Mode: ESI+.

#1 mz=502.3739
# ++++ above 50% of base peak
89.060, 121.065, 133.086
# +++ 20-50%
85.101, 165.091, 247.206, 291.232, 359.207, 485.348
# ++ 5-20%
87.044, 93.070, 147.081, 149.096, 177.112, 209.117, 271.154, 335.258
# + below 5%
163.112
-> [M+NH4]+ of C27H48O7; a weak lead is CCCCCCCCCc1ccc(OCCOCCOCCOCCOCCOCCO)cc1 or something close to it. Class: Benzene and substituted derivatives. It comes off at 647 s.
Peak formulas, by exact mass: 85.101 C6H13+; 87.044 C4H7O2+; 93.070 C7H9+; 121.065 C8H9O+; 147.081 C10H11O+; 149.096 C10H13O+; 163.112 C11H15O+; 165.091 C10H13O2+; 209.117 C12H17O3+; 247.206 C17H27O+; 271.154 C14H23O5+; 359.207 C18H31O7+; 485.348 C27H49O7+
Candidates for C27H48O7 [M+NH4]+, with the chance of each: CCCCCCC(C)(C)c1ccc(OCCOCCOCCOCCOCCOCCO)cc1 21%; CCCCCCCCCc1ccc(OCCOCCOCCOCCOCCOCCO)cc1 14%; something else 65%

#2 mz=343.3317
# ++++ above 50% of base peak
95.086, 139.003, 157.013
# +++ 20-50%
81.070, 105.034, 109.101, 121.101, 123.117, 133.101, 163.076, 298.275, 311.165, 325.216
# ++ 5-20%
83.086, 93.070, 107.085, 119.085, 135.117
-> Fragments with one fitting formula: 135.117 C10H15+, 133.101 C10H13+, 123.117 C9H15+, 121.101 C9H13+, 119.085 C9H11+, 109.101 C8H13+, 107.085 C8H11+, 95.086 C7H11+, 93.070 C7H9+, 83.086 C6H11+, 81.070 C6H9+. Formula: undetermined. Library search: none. It comes off at 636 s.

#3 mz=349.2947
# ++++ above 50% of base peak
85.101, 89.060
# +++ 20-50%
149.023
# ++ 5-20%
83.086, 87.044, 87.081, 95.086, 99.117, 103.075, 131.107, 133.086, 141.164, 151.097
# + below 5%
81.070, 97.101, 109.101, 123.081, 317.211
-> Ion C19H41O5+, likely [M+H]+ of C19H40O5; structure open. Class: Organooxygen compounds. It comes off at 647 s.
Peak formulas, by exact mass: 81.070 C6H9+; 83.086 C6H11+; 85.101 C6H13+; 87.044 C4H7O2+; 87.081 C5H11O+; 95.086 C7H11+; 97.101 C7H13+; 99.117 C7H15+; 103.075 C5H11O2+; 109.101 C8H13+; 123.081 C8H11O+; 131.107 C7H15O2+; 141.164 C10H21+; 151.097 C6H15O4+
Candidates for C19H40O5 [M+H]+, with the chance of each: CCCCCCCCCCOCCOCCOCCOCC(C)O (in silico) 8%; CCCCCCCCCCOCC(C)OCCOCCOCCO (in silico) 3%; CCCCCCCCCCOCCOCCOCCOCCCO (in silico) 3%; something else 86%

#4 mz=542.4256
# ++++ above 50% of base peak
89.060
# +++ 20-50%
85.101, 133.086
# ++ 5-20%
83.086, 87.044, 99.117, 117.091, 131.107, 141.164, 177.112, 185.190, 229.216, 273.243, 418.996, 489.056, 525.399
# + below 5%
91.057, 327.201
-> [M+NH4]+ of C27H56O9; a weak lead is CCCCCCCCCCCOCCOCCOCCOCCOCCOCCOCCOCCO or something close to it. Class: Organooxygen compounds. It comes off at 643 s.
Peak formulas, by exact mass: 83.086 C6H11+; 85.101 C6H13+; 87.044 C4H7O2+; 89.060 C4H9O2+; 99.117 C7H15+; 117.091 C6H13O2+; 131.107 C7H15O2+; 133.086 C6H13O3+; 141.164 C10H21+; 177.112 C8H17O4+; 185.190 C12H25O+; 229.216 C14H29O2+; 273.243 C16H33O3+; 327.201 C14H31O8+; 525.399 C27H57O9+

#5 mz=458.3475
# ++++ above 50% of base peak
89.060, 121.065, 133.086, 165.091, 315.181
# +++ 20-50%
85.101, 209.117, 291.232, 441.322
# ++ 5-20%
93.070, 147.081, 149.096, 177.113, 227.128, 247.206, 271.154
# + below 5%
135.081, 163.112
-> [M+NH4]+ of C25H44O6; a weak lead is CCCCCCCCCc1ccc(OCCOCCOCCOCCOCCO)cc1 or something close to it. Class: Benzene and substituted derivatives. It comes off at 649 s.
Peak formulas, by exact mass: 85.101 C6H13+; 93.070 C7H9+; 121.065 C8H9O+; 135.081 C9H11O+; 147.081 C10H11O+; 149.096 C10H13O+; 163.112 C11H15O+; 165.091 C10H13O2+; 209.117 C12H17O3+; 227.128 C12H19O4+; 247.206 C17H27O+; 271.154 C14H23O5+; 315.181 C16H27O6+; 441.322 C25H45O6+
Candidates for C25H44O6 [M+NH4]+, with the chance of each: CCCCCCC(C)(C)c1ccc(OCCOCCOCCOCCOCCO)cc1 28%; CCCCCCCCCc1ccc(OCCOCCOCCOCCOCCO)cc1 14%; something else 58%

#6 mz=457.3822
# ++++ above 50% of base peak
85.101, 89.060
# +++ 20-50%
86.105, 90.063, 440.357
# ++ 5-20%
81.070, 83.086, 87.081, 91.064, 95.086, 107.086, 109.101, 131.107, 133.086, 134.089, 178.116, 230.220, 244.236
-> Precursor loses NH3 to 440.357. Fragments with one fitting formula: 133.086 C6H13O3+, 131.107 C7H15O2+, 109.101 C8H13+, 107.086 C8H11+, 95.086 C7H11+, 89.060 C4H9O2+, 87.081 C5H11O+, 85.101 C6H13+, 83.086 C6H11+, 81.070 C6H9+. Possible markers: 133.086 (polyethylene glycol unit), 89.060 (polyethylene glycol unit). Formula: undetermined. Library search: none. It comes off at 639 s.

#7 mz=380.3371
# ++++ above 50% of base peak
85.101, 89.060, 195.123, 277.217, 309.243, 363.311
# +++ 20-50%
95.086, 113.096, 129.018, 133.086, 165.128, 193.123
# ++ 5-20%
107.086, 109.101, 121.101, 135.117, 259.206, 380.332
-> Likely 3,6,9,12-Tetraoxatetracosan-1-ol, CCCCCCCCCCCCOCCOCCOCCOCCO or a close isomer (C20H42O5, [M+NH4]+). It comes off at 646 s.
Peak formulas, by exact mass: 85.101 C6H13+; 95.086 C7H11+; 107.086 C8H11+; 109.101 C8H13+; 113.096 C7H13O+; 121.101 C9H13+; 135.117 C10H15+; 165.128 C11H17O+; 195.123 C8H19O5+; 363.311 C20H43O5+
Candidates for C20H42O5 [M+NH4]+, with the chance of each: 3,6,9,12-Tetraoxatetracosan-1-ol, CCCCCCCCCCCCOCCOCCOCCOCCO 37%; something else 63%

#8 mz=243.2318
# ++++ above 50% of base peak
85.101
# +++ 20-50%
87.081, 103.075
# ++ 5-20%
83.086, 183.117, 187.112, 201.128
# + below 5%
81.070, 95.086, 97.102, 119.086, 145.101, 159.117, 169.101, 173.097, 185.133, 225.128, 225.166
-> Ion C15H31O2+, likely [M+H]+ of C15H30O2; structure open. It comes off at 644 s.
Peak formulas, by exact mass: 83.086 C6H11+; 85.101 C6H13+; 87.081 C5H11O+; 95.086 C7H11+; 97.102 C7H13+; 103.075 C5H11O2+

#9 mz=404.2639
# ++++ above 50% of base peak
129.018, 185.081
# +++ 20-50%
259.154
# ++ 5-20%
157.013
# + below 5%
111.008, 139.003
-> Ion C20H38NO7+, likely [M+NH4]+ of C20H34O7; structure open. Class: Carboxylic acids and derivatives. It comes off at 636 s.
Peak formulas, by exact mass: 129.018 C5H5O4+; 157.013 C6H5O5+; 185.081 C9H13O4+; 259.154 C13H23O5+

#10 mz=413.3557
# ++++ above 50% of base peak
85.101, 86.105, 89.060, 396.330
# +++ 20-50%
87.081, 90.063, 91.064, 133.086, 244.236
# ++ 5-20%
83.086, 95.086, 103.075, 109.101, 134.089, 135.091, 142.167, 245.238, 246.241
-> Precursor loses NH3 to 396.330. Fragments with one fitting formula: 133.086 C6H13O3+, 109.101 C8H13+, 103.075 C5H11O2+, 95.086 C7H11+, 89.060 C4H9O2+, 87.081 C5H11O+, 85.101 C6H13+, 83.086 C6H11+. Possible markers: 133.086 (polyethylene glycol unit), 89.060 (polyethylene glycol unit). Formula: undetermined. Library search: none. It comes off at 640 s.

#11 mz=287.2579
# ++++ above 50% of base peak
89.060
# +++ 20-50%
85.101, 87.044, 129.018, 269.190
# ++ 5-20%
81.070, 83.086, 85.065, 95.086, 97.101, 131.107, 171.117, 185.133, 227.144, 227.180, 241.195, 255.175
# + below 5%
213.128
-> Tentative composition C17H35O3+. It comes off at 642 s.
Peak formulas, by exact mass: 81.070 C6H9+; 83.086 C6H11+; 85.065 C5H9O+; 85.101 C6H13+; 87.044 C4H7O2+; 95.086 C7H11+; 97.101 C7H13+; 131.107 C7H15O2+
Candidates for C17H34O3 [M+H]+, with the chance of each: 1-[2-(2-prop-2-enoxyethoxy)ethoxy]decane, C=CCOCCOCCOCCCCCCCCCC 44%; something else 56%

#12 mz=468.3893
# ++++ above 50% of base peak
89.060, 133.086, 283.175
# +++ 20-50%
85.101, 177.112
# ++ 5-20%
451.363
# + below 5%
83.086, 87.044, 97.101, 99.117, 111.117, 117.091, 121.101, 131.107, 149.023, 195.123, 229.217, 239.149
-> Ion C24H54NO7+, likely [M+NH4]+ of C24H50O7; structure open. Class: Organooxygen compounds. It comes off at 643 s.
Peak formulas, by exact mass: 83.086 C6H11+; 85.101 C6H13+; 195.123 C8H19O5+; 229.217 C14H29O2+; 239.149 C10H23O6+; 283.175 C12H27O7+; 451.363 C24H51O7+
Candidates for C24H50O7 [M+NH4]+, with the chance of each: Hexaethylene glycol monododecyl ether, CCCCCCCCCCCCOCCOCCOCCOCCOCCOCCO 38%; CCCCCCCCCCC(C)OCCOCCOCCOCCOCCOCCO (in silico) 5%; something else 57%

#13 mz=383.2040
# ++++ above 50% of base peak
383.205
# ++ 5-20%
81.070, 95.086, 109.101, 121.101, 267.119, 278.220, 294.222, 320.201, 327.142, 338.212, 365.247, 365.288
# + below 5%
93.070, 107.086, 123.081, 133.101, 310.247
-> Tentative composition C18H32NaO7+. A better scan would help confirm this. It comes off at 646 s.
Peak formulas, by exact mass: 81.070 C6H9+; 93.070 C7H9+; 95.086 C7H11+; 107.086 C8H11+; 109.101 C8H13+; 121.101 C9H13+; 123.081 C8H11O+; 133.101 C10H13+; 327.142 C14H24NaO7+; 383.205 C18H32NaO7+ precursor

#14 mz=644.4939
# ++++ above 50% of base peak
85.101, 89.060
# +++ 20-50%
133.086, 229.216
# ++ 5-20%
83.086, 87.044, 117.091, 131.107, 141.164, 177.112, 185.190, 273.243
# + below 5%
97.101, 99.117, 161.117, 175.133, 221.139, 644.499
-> [M+NH4]+ of C32H66O11; a weak lead is CCCCCCCCCCCCOCCOCCOCCOCCOCCOCCOCCOCCOCCOCCO or something close to it. Class: Organooxygen compounds. It comes off at 643 s.
Peak formulas, by exact mass: 83.086 C6H11+; 85.101 C6H13+; 87.044 C4H7O2+; 89.060 C4H9O2+; 99.117 C7H15+; 117.091 C6H13O2+; 131.107 C7H15O2+; 133.086 C6H13O3+; 141.164 C10H21+; 177.112 C8H17O4+; 185.190 C12H25O+; 229.216 C14H29O2+; 273.243 C16H33O3+; 644.499 C32H70NO11+ precursor

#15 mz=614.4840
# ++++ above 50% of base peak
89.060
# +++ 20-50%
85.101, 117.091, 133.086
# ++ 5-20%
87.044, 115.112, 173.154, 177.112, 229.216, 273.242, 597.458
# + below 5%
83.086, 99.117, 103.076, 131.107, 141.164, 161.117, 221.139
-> Ion C31H68NO10+, likely [M+NH4]+ of C31H64O10; structure open. Class: Organooxygen compounds. It comes off at 652 s.
Peak formulas, by exact mass: 83.086 C6H11+; 85.101 C6H13+; 87.044 C4H7O2+; 89.060 C4H9O2+; 99.117 C7H15+; 103.076 C5H11O2+; 115.112 C7H15O+; 117.091 C6H13O2+; 133.086 C6H13O3+; 141.164 C10H21+; 173.154 C10H21O2+; 177.112 C8H17O4+; 221.139 C10H21O5+; 229.216 C14H29O2+; 273.242 C16H33O3+; 597.458 C31H65O10+
Candidates for C31H64O10 [M+NH4]+, with the chance of each: CCCCCCCCCCOCCOCCOCCOCCOCCOCCOCCOCCOCCOC(C)C 18%; something else 82%

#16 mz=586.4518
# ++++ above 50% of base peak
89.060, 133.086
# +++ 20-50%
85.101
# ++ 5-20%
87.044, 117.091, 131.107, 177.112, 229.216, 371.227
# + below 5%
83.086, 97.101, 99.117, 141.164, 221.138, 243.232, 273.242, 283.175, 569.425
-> [M+NH4]+ of C29H60O10; a weak lead is CCCCCCCCCCCOCCOCCOCCOCCOCCOCCOCCOCCOCCO or something close to it. Class: Organooxygen compounds. It comes off at 640 s.
Peak formulas, by exact mass: 85.101 C6H13+; 87.044 C4H7O2+; 89.060 C4H9O2+; 117.091 C6H13O2+; 131.107 C7H15O2+; 133.086 C6H13O3+; 141.164 C10H21+; 177.112 C8H17O4+; 229.216 C14H29O2+; 243.232 C15H31O2+; 371.227 C16H35O9+; 569.425 C29H61O10+

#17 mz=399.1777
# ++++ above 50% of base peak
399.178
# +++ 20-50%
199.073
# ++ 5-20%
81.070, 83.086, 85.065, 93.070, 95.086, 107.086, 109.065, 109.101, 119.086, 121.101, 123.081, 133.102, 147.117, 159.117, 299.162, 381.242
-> Tentative composition C21H28NaO6+. A better scan would help confirm this. It comes off at 637 s.
Peak formulas, by exact mass: 81.070 C6H9+; 83.086 C6H11+; 85.065 C5H9O+; 93.070 C7H9+; 95.086 C7H11+; 107.086 C8H11+; 109.065 C7H9O+; 109.101 C8H13+; 119.086 C9H11+; 121.101 C9H13+; 123.081 C8H11O+; 133.102 C10H13+; 147.117 C11H15+; 159.117 C12H15+; 199.073 C11H12NaO2+; 299.162 C17H24NaO3+; 399.178 C21H28NaO6+ precursor

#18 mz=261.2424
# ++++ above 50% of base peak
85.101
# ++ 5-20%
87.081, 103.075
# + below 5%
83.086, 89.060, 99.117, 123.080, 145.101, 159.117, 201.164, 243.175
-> Ion C15H33O3+, likely [M+H]+ of C15H32O3; structure open. It comes off at 644 s.
Peak formulas, by exact mass: 85.101 C6H13+; 87.081 C5H11O+; 99.117 C7H15+; 103.075 C5H11O2+
Candidates for C15H32O3 [M+H]+, with the chance of each: CCCCCCCCCCOCCOCC(C)O (in silico) 12%; something else 88%

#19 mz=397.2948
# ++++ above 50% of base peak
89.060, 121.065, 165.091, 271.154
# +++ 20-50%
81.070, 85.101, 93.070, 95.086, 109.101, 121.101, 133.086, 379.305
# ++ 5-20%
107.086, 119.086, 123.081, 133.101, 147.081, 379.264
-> [M+H]+ of C23H40O5; a weak lead is nonoxynol 4, CCCCCCCCCc1ccc(OCCOCCOCCOCCO)cc1 or something close to it. Class: Phenol ethers. It comes off at 650 s.
Peak formulas, by exact mass: 81.070 C6H9+; 85.101 C6H13+; 93.070 C7H9+; 95.086 C7H11+; 107.086 C8H11+; 109.101 C8H13+; 119.086 C9H11+; 121.065 C8H9O+; 121.101 C9H13+; 123.081 C8H11O+; 133.101 C10H13+; 147.081 C10H11O+; 165.091 C10H13O2+; 271.154 C14H23O5+
Candidates for C23H40O5 [M+H]+, with the chance of each: nonoxynol 4, CCCCCCCCCc1ccc(OCCOCCOCCOCCO)cc1 34%; CCCCCCC(C)(C)c1ccc(OCCOCCOCCOCCO)cc1 10%; something else 56%

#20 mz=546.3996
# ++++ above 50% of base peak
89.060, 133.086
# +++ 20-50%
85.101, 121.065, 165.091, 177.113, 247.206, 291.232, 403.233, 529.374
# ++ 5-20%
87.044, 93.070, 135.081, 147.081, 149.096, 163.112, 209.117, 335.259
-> [M+NH4]+ of C29H52O8; a weak lead is CCCCCCCCCc1ccc(OCCOCCOCCOCCOCCOCCOCCO)cc1 or something close to it. Class: Benzene and substituted derivatives. It comes off at 648 s.
Peak formulas, by exact mass: 85.101 C6H13+; 87.044 C4H7O2+; 93.070 C7H9+; 121.065 C8H9O+; 135.081 C9H11O+; 147.081 C10H11O+; 149.096 C10H13O+; 163.112 C11H15O+; 165.091 C10H13O2+; 209.117 C12H17O3+; 247.206 C17H27O+; 291.232 C19H31O2+; 403.233 C20H35O8+; 529.374 C29H53O8+
Candidates for C29H52O8 [M+NH4]+, with the chance of each: CCCCCCCCCc1ccc(OCCOCCOCCOCCOCCOCCOCCO)cc1 22%; CCCCCCC(C)(C)c1ccc(OCCOCCOCCOCCOCCOCCOCCO)cc1 18%; something else 60%

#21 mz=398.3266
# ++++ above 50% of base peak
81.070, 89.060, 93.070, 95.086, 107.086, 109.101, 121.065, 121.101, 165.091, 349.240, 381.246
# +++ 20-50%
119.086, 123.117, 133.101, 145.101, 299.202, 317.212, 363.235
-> Ion C23H44NO4+, likely [M+NH4]+ of C23H40O4; structure open. It comes off at 649 s.
Peak formulas, by exact mass: 81.070 C6H9+; 93.070 C7H9+; 95.086 C7H11+; 107.086 C8H11+; 109.101 C8H13+; 119.086 C9H11+; 121.065 C8H9O+; 121.101 C9H13+; 123.117 C9H15+; 133.101 C10H13+; 145.101 C11H13+; 165.091 C10H13O2+

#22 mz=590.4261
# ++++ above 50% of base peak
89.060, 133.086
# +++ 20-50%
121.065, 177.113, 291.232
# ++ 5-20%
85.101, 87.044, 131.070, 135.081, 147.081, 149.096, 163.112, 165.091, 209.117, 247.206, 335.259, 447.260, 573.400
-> [M+NH4]+ of C31H56O9; a weak lead is CCCCCCCCCc1ccc(OCCOCCOCCOCCOCCOCCOCCOCCO)cc1 or something close to it. It comes off at 647 s.
Peak formulas, by exact mass: 85.101 C6H13+; 87.044 C4H7O2+; 121.065 C8H9O+; 131.070 C6H11O3+; 135.081 C9H11O+; 147.081 C10H11O+; 149.096 C10H13O+; 163.112 C11H15O+; 165.091 C10H13O2+; 209.117 C12H17O3+; 247.206 C17H27O+; 291.232 C19H31O2+; 447.260 C22H39O9+; 573.400 C31H57O9+
Candidates for C31H56O9 [M+NH4]+, with the chance of each: CCCCCCCCCc1ccc(OCCOCCOCCOCCOCCOCCOCCOCCO)cc1 30%; CCCCCCC(C)(C)c1ccc(OCCOCCOCCOCCOCCOCCOCCOCCO)cc1 20%; something else 50%

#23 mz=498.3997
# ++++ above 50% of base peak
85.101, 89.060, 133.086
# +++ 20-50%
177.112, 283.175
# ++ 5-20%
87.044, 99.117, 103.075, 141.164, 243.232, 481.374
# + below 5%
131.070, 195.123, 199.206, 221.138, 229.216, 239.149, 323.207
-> [M+NH4]+ of C25H52O8; a weak lead is CCCCCCCCCCCOCCOCCOCCOCCOCCOCCOCCO or something close to it. Class: Organooxygen compounds. It comes off at 641 s.
Peak formulas, by exact mass: 85.101 C6H13+; 87.044 C4H7O2+; 89.060 C4H9O2+; 99.117 C7H15+; 103.075 C5H11O2+; 133.086 C6H13O3+; 141.164 C10H21+; 177.112 C8H17O4+; 199.206 C13H27O+; 243.232 C15H31O2+; 283.175 C12H27O7+; 481.374 C25H53O8+

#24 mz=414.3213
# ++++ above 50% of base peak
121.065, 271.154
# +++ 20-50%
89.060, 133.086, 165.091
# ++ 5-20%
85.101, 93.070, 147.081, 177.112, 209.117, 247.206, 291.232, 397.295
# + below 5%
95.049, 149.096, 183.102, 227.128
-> Ion C23H44NO5+, likely [M+NH4]+ of C23H40O5; structure open. It comes off at 648 s.
Peak formulas, by exact mass: 85.101 C6H13+; 93.070 C7H9+; 121.065 C8H9O+; 147.081 C10H11O+; 165.091 C10H13O2+; 183.102 C10H15O3+; 209.117 C12H17O3+; 271.154 C14H23O5+; 397.295 C23H41O5+
Candidates for C23H40O5 [M+NH4]+, with the chance of each: CCCCCCC(C)(C)c1ccc(OCCOCCOCCOCCO)cc1 30%; something else 70%

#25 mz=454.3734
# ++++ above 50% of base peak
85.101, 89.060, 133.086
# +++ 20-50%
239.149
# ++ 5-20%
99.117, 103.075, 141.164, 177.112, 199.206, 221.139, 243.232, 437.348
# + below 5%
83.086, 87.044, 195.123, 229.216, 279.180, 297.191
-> Ion C23H52NO7+, likely [M+NH4]+ of C23H48O7; structure open. Class: Organooxygen compounds. It comes off at 642 s.
Peak formulas, by exact mass: 85.101 C6H13+; 87.044 C4H7O2+; 89.060 C4H9O2+; 99.117 C7H15+; 103.075 C5H11O2+; 133.086 C6H13O3+; 141.164 C10H21+; 177.112 C8H17O4+; 195.123 C8H19O5+; 199.206 C13H27O+; 221.139 C10H21O5+; 239.149 C10H23O6+; 243.232 C15H31O2+; 437.348 C23H49O7+
Candidates for C23H48O7 [M+NH4]+, with the chance of each: CCCCCCCCCCCOCCOCCOCCOCCOCCOCCO 10%; CCCCCCCCCCOCC(C)OCCOCCOCCOCCOCCO (in silico) 10%; something else 80%

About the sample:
Source given for the study: environmental samples
Acquired on: Q Exactive
Study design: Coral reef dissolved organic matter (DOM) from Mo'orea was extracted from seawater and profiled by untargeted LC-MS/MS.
Setting: coral reef, Mo'orea
Method: Q Exactive LC-MS/MS, PPL extract
Material: seawater DOM (PPL extract)
Title: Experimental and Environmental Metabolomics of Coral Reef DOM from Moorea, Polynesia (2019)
